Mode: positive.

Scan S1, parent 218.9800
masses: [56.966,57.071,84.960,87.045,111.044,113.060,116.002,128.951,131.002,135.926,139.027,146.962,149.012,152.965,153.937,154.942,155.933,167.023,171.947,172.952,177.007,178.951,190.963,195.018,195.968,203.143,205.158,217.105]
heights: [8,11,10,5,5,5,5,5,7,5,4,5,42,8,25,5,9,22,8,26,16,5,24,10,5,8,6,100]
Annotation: Unassigned. RT = 21.1 min

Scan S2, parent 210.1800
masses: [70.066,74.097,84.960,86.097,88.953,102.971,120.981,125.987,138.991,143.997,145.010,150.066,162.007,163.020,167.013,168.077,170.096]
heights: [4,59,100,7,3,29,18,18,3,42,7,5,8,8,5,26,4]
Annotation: Low-mass fragments fit 74.097 C4H12N+. RT = 21.1 min

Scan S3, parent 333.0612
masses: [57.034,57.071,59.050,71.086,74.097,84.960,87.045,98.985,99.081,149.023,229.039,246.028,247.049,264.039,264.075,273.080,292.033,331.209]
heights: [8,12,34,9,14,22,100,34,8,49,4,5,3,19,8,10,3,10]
label: ["C3H5O+",null,null,null,null,null,"C4H7O2+",null,null,"C8H5O3+",null,null,null,null,null,null,null,null]
Annotation: Tentative composition C16H13O8+. (p = 0.62). RT = 21.2 min

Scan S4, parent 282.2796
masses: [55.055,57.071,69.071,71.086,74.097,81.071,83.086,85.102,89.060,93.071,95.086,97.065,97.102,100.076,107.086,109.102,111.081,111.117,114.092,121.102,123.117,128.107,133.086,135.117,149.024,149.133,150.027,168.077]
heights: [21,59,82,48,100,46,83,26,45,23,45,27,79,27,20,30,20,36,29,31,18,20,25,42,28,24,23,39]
label: ["C4H7+","C4H9+","C5H9+","C5H11+","C4H12N+","C6H9+","C6H11+","C6H13+",null,"C7H9+","C7H11+","C6H9O+","C7H13+","C5H10NO+","C8H11+","C8H13+","C7H11O+","C8H15+","C6H12NO+","C9H13+","C9H15+","C7H14NO+",null,"C10H15+",null,"C11H17+",null,null]
Annotation: C18H36NO+; most likely C18H35NO as [M+H]+. No structure assigned. Likely class: Fatty Acyls. (p = 0.71). RT = 21.5 min

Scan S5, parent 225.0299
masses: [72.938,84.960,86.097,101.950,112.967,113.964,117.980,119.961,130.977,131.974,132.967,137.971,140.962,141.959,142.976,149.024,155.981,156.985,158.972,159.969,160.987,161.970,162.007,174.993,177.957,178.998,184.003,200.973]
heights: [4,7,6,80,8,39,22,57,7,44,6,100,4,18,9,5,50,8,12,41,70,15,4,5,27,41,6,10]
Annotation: Likely inorganic or metal-containing ion. (p = 0.80). RT = 21.6 min

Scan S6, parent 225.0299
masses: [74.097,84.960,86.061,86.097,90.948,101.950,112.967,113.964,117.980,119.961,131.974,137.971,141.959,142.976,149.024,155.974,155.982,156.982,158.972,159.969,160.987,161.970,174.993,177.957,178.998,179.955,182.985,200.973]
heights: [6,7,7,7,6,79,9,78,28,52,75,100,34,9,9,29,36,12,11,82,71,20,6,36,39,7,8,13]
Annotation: Likely inorganic or metal-containing ion. (p = 0.80). RT = 21.9 min

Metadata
Source: Theonella swinhoei
MS platform: Q Exactive
Study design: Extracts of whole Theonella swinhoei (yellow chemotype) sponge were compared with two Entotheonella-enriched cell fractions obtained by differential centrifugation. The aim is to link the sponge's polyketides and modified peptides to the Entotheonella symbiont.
Run details: strain: yellow chemotype
Project: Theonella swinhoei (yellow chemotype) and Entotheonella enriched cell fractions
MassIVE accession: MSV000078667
